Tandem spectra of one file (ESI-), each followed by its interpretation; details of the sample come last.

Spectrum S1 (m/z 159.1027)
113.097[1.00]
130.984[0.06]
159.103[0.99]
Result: The ion is C8H15O3-. Confidence 1.00.
Peak assignments: 113.097: C7H13O- loss of CH2O2; 159.103: precursor

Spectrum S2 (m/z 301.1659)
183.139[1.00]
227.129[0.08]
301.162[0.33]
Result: C15H25O6-; most likely C15H26O6 as [M-H]-. No structure assigned. Confidence 0.99.
Peak assignments: 183.139: C11H19O2- loss of C4H6O4; 227.129: C12H19O4- loss of C3H6O2; 301.162: precursor

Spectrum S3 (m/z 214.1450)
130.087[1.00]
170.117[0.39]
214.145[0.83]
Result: C11H20NO3-; most likely C11H21NO3 as [M-H]-. No structure assigned. Likely class: Carboxylic acids and derivatives. Confidence 0.98.
Peak assignments: 130.087: C6H12NO2- loss of C5H8O; 214.145: precursor

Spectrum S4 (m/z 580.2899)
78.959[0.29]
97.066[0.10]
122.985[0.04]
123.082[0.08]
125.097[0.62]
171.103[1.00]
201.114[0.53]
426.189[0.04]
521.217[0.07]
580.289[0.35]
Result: Ion formula probably C26H47NO11P-. Likely class: Glycerophospholipids. Confidence 0.77.
Peak assignments: 78.959: O3P-; 97.066: C6H9O-; 122.985: C2H4O4P-; 123.082: C8H11O-; 125.097: C8H13O-; 171.103: C9H15O3-; 201.114: C10H17O4-; 426.189: C17H33NO9P- loss of C9H14O2; 521.217: C23H38O11P- loss of C3H9N; 580.289: precursor

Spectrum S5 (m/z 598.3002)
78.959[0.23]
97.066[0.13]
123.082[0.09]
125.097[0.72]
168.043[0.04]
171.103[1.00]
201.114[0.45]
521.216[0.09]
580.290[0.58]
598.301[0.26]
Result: C26H49NO12P-; most likely C26H50NO12P as [M-H]-. No structure assigned. Confidence 0.76.
Possible structures for C26H50NO12P [M-H]- (probability): C[N+](C)(C)CCOP(=O)([O-])OCC(COC(O)CCCCCCCC(=O)O)OC(=O)CCCCCCCC(=O)O (in silico), p=0.06; C[N+](C)(C)CCOP(=O)([O-])OCC(O)COC(=O)CCCCCCCC1OOC(CCCCCCCC(=O)O)O1 (in silico), p=0.04; C[N+](C)(C)CCOP(=O)([O-])OCC(CO)OC(=O)CCCCCCCC1OOC(CCCCCCCC(=O)O)O1 (in silico), p=0.03; not listed, p=0.87
Peak assignments: 78.959: O3P-; 97.066: C6H9O-; 123.082: C8H11O-; 125.097: C8H13O-; 168.043: C4H11NO4P-; 171.103: C9H15O3-; 201.114: C10H17O4-; 521.216: C23H38O11P- loss of C3H11NO; 580.290: C26H47NO11P- loss of H2O; 598.301: precursor

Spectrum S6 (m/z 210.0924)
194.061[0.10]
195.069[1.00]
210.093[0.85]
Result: C14H12NO-; most likely C14H13NO as [M-H]-. No structure assigned. Likely class: Indoles and derivatives. Confidence 1.00.
Peak assignments: 194.061: C13H8NO- loss of CH4; 195.069: C13H9NO-•; 210.093: precursor

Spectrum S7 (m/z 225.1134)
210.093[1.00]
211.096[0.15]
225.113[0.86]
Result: C12H17O4-; most likely C12H18O4 as [M-H]-. No structure assigned.

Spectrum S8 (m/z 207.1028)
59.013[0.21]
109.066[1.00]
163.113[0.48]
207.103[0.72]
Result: C12H15O3-; most likely C12H16O3 as [M-H]-. No structure assigned. Confidence 0.89.
Peak assignments: 59.013: C2H3O2- loss of C10H12O; 109.066: C7H9O- loss of C5H6O2; 163.113: C11H15O- loss of CO2; 207.103: precursor

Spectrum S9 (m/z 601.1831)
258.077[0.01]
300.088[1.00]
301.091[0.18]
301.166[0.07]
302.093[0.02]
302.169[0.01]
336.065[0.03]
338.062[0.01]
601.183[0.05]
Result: The ion is C32H29N2O10-. This scan alone may not settle the call. Confidence 0.96.
Peak assignments: 300.088: C16H14NO5-; 601.183: precursor

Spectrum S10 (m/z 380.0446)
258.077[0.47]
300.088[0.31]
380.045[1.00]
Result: C16H14NO8S-; most likely C16H15NO8S as [M-H]-. No structure assigned. Confidence 0.84.
Peak assignments: 258.077: C14H12NO4- loss of C2H2O4S; 300.088: C16H14NO5- loss of SO3; 380.045: precursor

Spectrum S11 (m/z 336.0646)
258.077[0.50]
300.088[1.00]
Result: C16H15ClNO5-; most likely C16H15NO5 as [M+Cl]-. No structure assigned. Confidence 0.85.
Peak assignments: 258.077: C14H12NO4- loss of C2H3ClO; 300.088: C16H14NO5- loss of HCl

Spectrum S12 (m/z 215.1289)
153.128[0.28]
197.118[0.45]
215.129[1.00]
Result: Tentatively Undecanedioic acid, O=C(O)CCCCCCCCCC(=O)O (C11H20O4, [M-H]-). Likely class: Fatty Acyls. Confidence 0.60.
Possible structures for C11H20O4 [M-H]- (probability): Undecanedioic acid, O=C(O)CCCCCCCCCC(=O)O, p=0.60; not listed, p=0.40
Peak assignments: 153.128: C10H17O- loss of CH2O3; 197.118: C11H17O3- loss of H2O; 215.129: precursor

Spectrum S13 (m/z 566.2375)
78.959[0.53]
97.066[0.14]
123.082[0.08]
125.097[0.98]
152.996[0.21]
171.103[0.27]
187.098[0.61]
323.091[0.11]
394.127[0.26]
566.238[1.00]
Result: Tentative formulas, best first: C24H41NO12P- 0.90. If right, neutral C24H42NO12P, [M-H]-. Under C24H41NO12P-: peaks explained: 394.127 C15H25NO9P-, 323.091 C12H20O8P-, 187.098 C9H15O4-, 171.103 C9H15O3-, 152.996 C3H6O5P-, 125.097 C8H13O-, 123.082 C8H11O-, 97.066 C6H9O-, 78.959 O3P-.

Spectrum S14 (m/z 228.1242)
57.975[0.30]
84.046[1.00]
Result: C11H18NO4-; most likely C11H19NO4 as [M-H]-. No structure assigned. Confidence 0.82.
Peak assignments: 84.046: C4H6NO- loss of C7H12O3

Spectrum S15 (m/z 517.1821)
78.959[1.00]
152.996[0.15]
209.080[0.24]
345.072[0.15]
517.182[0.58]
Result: Tentatively the lipid PA 18:2;O3 (C21H37O11P, [M+Na-2H]-). This ion alone may not settle the call. Confidence 0.55.
Peak assignments: 78.959: O3P-; 209.080: C9H14NaO4-; 345.072: C12H19NaO8P- loss of C9H16O3; 517.182: precursor

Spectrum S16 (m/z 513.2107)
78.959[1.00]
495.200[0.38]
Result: The ion is C21H38O12P-. This ion alone may not settle the call. Confidence 0.94.
Peak assignments: 78.959: O3P-; 495.200: C21H36O11P- loss of H2O

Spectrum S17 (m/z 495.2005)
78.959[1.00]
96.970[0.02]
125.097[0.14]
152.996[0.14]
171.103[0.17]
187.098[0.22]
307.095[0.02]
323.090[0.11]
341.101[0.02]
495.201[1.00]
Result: Tentatively the lipid PA 18:2;O3 (C21H37O11P, [M-H]-). Confidence 0.60.
Peak assignments: 78.959: O3P-; 125.097: C8H13O-; 152.996: C3H6O5P-; 171.103: C9H15O3-; 187.098: C9H15O4-; 323.090: C12H20O8P- loss of C9H16O3; 495.201: precursor

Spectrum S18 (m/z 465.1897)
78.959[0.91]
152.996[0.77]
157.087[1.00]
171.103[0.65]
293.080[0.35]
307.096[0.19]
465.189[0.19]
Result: Tentative formulas, best first: C20H34O10P- 0.83. If right, neutral C20H35O10P, [M-H]-. Under C20H34O10P-: assigned ions: 307.096 C12H20O7P-, 293.080 C11H18O7P-, 171.103 C9H15O3-, 157.087 C8H13O3-, 152.996 C3H6O5P-, 78.959 O3P-.

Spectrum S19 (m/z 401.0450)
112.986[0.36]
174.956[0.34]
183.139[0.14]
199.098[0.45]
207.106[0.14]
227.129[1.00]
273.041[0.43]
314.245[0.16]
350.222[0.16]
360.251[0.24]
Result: Ion formula probably C18H13N2O7S-. This scan alone may not settle the call. Much of the strong signal is not assigned to this ion.

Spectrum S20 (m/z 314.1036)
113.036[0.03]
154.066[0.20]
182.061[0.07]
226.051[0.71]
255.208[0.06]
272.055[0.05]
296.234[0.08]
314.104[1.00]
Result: Ion formula probably C17H16NO5-. Confidence 0.53.
Peak assignments: 154.066: C11H8N- loss of C6H8O5; 182.061: C12H8NO- loss of C5H8O4; 226.051: C13H8NO3- loss of C4H8O2; 314.104: precursor

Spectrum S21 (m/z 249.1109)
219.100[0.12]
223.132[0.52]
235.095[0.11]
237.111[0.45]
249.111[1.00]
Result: The ion is C12H18NaO4-. Likely class: Fatty Acyls. This ion alone may not settle the call. Confidence 0.93.
Peak assignments: 219.100: C11H16NaO3- loss of CH2O; 235.095: C11H16NaO4- loss of CH2; 249.111: precursor

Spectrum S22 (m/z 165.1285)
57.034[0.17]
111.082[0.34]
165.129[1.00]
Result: C11H17O-; most likely C11H18O as [M-H]-. No structure assigned. Confidence 0.95.
Peak assignments: 57.034: C3H5O- loss of C8H12; 111.082: C7H11O- loss of C4H6; 165.129: precursor

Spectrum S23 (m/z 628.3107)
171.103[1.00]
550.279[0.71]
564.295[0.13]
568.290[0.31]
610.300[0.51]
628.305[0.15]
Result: Ion formula probably C27H51NO13P-. This ion alone may not settle the call. Confidence 0.81.
Peak assignments: 171.103: C9H15O3-; 550.279: C25H45NO10P- loss of C2H6O3; 564.295: C26H47NO10P- loss of CH2O2 + H2O; 568.290: C25H47NO11P- loss of C2H4O2; 610.300: C27H49NO12P- loss of H2O; 628.305: precursor

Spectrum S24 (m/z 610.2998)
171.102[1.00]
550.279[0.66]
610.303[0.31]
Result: Ion formula probably C27H49NO12P-. Likely class: Glycerophospholipids. Confidence 0.84.
Peak assignments: 171.102: C9H15O3-; 550.279: C25H45NO10P- loss of C2H4O2; 610.303: precursor

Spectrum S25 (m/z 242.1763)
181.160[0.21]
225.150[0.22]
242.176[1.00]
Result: C13H24NO3-; most likely C13H25NO3 as [M-H]-. No structure assigned. Confidence 0.77.
Peak assignments: 181.160: C12H21O- loss of CH3NO2; 225.150: C13H21O3- loss of NH3; 242.176: precursor

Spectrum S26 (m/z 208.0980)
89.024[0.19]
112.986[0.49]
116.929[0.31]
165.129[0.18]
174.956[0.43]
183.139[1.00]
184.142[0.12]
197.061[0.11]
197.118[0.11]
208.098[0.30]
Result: Small ions: 89.024 C3H5O3-. Often a marker: 89.024 (lactate); isomers are possible.

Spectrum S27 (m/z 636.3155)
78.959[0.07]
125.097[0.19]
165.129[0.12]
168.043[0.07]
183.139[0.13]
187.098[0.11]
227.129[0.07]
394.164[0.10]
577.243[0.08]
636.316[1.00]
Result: Ion formula probably C29H51NO12P-.
Peak assignments: 78.959: O3P-; 125.097: C8H13O-; 165.129: C11H17O-; 168.043: C4H11NO4P-; 183.139: C11H19O2-; 187.098: C9H15O4-; 227.129: C12H19O4-; 394.164: C16H29NO8P-; 577.243: C26H42O12P- loss of C3H9N; 636.316: precursor

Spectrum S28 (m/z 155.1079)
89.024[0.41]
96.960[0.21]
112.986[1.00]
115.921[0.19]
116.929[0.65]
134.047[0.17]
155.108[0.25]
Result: No annotation.

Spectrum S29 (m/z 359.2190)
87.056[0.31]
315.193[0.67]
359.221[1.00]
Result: Ion formula probably C17H31N2O6-. Likely class: Carboxylic acids and derivatives. Confidence 0.81.
Peak assignments: 87.056: C3H7N2O-; 315.193: C15H27N2O5- loss of C2H4O; 359.221: precursor

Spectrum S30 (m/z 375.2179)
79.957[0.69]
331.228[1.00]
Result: The ion is C22H31O5-. Confidence 0.96.
Peak assignments: 331.228: C21H31O3- loss of CO2
